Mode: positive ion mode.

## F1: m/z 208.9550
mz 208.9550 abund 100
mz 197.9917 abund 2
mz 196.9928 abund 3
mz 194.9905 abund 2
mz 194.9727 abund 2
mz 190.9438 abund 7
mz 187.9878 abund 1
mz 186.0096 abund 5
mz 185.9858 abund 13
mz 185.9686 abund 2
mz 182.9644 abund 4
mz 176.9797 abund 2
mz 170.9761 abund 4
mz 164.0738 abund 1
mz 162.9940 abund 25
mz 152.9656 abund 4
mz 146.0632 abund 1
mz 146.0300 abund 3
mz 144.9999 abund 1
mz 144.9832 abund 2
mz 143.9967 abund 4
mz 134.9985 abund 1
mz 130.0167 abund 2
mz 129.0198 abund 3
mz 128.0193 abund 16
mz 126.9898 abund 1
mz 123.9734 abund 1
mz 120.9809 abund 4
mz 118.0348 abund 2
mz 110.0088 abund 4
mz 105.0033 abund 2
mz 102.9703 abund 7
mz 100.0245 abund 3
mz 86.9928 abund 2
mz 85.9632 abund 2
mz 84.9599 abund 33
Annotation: Reads as inorganic or metal-containing ion. A better scan would help confirm this. Retention 35 s.

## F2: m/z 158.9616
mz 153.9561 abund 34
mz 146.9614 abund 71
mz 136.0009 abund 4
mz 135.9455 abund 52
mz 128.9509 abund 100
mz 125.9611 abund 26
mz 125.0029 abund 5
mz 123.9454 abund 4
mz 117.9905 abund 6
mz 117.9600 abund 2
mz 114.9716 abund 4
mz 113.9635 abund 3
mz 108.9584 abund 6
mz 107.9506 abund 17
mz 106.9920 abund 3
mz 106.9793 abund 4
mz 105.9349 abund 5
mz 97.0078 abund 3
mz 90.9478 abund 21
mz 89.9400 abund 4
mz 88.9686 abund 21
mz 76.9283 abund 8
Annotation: Reads as inorganic or metal-containing ion. Retention 32 s.

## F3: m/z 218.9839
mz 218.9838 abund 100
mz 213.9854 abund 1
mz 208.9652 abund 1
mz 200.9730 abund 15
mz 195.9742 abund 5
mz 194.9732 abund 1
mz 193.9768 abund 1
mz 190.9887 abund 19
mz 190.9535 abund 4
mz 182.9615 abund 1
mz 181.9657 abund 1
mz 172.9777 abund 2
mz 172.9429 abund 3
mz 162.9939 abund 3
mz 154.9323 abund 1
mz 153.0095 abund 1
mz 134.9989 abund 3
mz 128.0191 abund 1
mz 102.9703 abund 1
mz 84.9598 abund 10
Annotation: Reads as inorganic or metal-containing ion. Retention 35 s.

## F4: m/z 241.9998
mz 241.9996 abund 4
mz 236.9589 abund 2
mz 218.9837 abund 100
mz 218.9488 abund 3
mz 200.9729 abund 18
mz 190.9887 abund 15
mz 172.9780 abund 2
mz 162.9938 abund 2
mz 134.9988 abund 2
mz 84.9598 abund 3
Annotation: Reads as inorganic or metal-containing ion. Retention 35 s.

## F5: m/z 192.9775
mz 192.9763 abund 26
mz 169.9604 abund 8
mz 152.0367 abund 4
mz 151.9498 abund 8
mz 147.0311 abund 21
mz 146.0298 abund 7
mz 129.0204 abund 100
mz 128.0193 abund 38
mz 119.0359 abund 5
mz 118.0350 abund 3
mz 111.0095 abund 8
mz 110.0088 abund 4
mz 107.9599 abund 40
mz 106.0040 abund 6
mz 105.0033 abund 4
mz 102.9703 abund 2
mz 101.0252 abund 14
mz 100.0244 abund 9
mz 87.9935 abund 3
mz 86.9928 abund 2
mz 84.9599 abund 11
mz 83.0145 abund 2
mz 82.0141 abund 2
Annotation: Probably not a sample metabolite as such: calcium adduct ion, CaC3H4N3O3Na+. A better scan would help confirm this. Retention 34 s.

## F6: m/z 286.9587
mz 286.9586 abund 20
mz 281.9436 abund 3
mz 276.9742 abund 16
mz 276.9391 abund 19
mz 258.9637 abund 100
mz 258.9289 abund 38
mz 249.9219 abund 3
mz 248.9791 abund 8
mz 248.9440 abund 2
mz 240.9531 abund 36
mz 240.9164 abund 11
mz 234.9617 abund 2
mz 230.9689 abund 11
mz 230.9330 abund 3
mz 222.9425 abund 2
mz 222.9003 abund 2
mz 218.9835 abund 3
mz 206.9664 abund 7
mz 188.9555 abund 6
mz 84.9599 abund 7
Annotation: Reads as inorganic or metal-containing ion. Retention 36 s.

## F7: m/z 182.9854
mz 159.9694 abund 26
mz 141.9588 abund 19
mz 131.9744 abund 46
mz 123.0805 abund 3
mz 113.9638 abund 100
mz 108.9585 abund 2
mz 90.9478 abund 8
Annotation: Reads as inorganic or metal-containing ion. Retention 32 s.

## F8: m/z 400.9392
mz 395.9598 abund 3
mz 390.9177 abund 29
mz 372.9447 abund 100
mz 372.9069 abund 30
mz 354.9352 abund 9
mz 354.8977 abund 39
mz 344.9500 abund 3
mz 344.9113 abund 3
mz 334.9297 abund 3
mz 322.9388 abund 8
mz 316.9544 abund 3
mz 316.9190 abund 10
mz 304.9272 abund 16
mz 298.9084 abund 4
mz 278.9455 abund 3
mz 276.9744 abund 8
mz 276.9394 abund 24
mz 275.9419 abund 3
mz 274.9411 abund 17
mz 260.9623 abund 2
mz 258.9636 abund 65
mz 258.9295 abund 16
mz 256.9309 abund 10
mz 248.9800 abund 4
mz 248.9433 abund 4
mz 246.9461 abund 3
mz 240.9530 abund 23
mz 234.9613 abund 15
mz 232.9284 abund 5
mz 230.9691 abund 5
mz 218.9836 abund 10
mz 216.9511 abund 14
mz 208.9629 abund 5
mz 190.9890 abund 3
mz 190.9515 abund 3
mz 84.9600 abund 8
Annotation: Reads as inorganic or metal-containing ion. Retention 35 s.

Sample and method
Source given for the study: environmental samples
MS platform: Q Exactive
This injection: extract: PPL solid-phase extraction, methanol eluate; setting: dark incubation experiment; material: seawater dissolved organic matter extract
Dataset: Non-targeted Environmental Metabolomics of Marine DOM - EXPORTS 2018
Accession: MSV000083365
